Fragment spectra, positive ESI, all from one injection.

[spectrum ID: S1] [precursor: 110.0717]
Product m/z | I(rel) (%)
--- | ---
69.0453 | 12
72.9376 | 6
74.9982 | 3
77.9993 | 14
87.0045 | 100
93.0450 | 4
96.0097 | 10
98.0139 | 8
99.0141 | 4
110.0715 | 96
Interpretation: Ion C5H8N3+, likely [M+H]+ of C5H7N3; structure open. tR 727 s.

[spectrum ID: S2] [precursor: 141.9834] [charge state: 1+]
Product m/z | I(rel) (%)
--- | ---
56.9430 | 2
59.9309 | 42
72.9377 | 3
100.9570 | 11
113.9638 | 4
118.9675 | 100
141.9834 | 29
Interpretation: Likely inorganic or metal-containing ion. This scan alone may not settle the call. tR 727 s.

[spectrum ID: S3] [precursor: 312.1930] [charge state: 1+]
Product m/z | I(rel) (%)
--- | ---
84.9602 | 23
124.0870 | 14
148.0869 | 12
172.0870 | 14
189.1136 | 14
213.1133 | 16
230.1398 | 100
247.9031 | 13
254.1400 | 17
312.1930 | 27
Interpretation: Small ions: 148.0869 C8H10N3+, 124.0870 C6H10N3+. Formula candidates: C16H22N7+ (60% of fragment height). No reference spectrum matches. tR 728 s.

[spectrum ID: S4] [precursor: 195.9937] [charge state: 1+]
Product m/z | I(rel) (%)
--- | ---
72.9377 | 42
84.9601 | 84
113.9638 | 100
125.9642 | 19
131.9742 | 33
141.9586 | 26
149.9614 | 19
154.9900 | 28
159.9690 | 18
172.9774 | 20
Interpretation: Likely inorganic or metal-containing ion. tR 729 s.

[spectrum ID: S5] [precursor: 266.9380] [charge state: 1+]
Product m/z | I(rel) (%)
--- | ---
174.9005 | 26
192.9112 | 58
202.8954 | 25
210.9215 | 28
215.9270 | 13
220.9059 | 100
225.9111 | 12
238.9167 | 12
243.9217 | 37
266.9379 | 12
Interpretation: Likely inorganic or metal-containing ion. tR 729 s.

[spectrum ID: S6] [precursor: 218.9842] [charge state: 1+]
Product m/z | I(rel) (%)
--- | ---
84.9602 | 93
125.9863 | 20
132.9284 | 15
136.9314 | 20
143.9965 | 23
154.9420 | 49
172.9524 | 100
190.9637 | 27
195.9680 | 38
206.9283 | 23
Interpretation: Likely inorganic or metal-containing ion. tR 729 s.

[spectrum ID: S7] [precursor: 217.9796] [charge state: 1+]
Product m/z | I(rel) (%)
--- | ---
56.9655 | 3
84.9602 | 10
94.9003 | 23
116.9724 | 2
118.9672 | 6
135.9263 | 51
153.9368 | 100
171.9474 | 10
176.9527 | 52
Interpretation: Likely inorganic or metal-containing ion. tR 730 s.

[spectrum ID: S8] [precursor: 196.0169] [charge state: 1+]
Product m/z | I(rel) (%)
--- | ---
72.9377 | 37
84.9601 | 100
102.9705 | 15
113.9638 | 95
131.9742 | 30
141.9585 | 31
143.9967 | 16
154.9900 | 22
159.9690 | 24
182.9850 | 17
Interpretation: Likely inorganic or metal-containing ion. tR 731 s.

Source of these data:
Instrument: Q Exactive Plus
Run details: material: backyard soil; setting: city: Rio Linda; method: C18 reverse phase, positive mode, Q Exactive Plus; state: CA; extract: methanol/dichloromethane/ethyl acetate/acetonitrile 1:1:1:1
Project: Universtiy of Oklahoma USA soils 2019
Accession: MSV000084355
